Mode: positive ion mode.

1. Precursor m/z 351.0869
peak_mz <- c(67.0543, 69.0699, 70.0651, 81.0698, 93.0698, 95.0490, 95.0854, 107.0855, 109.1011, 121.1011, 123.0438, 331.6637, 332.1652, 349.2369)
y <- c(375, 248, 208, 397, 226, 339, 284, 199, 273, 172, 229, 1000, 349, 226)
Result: Small ions: 121.1011 C9H13+, 109.1011 C8H13+, 107.0855 C8H11+, 95.0854 C7H11+, 93.0698 C7H9+, 81.0698 C6H9+, 70.0651 C4H8N+, 69.0699 C5H9+, 67.0543 C5H7+. Commonly read as 70.0651 (proline immonium), though other structures fit. Retention 350 s.

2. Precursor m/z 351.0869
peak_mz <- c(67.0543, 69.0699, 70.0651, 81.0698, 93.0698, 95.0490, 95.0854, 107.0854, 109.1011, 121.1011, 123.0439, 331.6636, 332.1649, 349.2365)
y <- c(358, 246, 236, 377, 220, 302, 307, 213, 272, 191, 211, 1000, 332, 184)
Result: Small ions: 121.1011 C9H13+, 109.1011 C8H13+, 107.0854 C8H11+, 95.0854 C7H11+, 93.0698 C7H9+, 81.0698 C6H9+, 70.0651 C4H8N+, 69.0699 C5H9+, 67.0543 C5H7+. Commonly read as 70.0651 (proline immonium), though other structures fit. Retention 350 s.

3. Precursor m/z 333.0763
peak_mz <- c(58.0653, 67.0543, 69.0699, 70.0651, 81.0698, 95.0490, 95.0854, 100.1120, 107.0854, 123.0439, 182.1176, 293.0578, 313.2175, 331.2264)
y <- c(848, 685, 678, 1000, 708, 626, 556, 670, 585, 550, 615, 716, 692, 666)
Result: Small ions: 107.0854 C8H11+, 100.1120 C6H14N+, 95.0854 C7H11+, 81.0698 C6H9+, 70.0651 C4H8N+, 69.0699 C5H9+, 67.0543 C5H7+, 58.0653 C3H8N+. Commonly read as 70.0651 (proline immonium), though other structures fit. Retention 350 s.

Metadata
Instrument: Q Exactive
Method: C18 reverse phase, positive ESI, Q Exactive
Run type: pooled QC
Study: Chemical and Genetic Fungal Diversity
Repository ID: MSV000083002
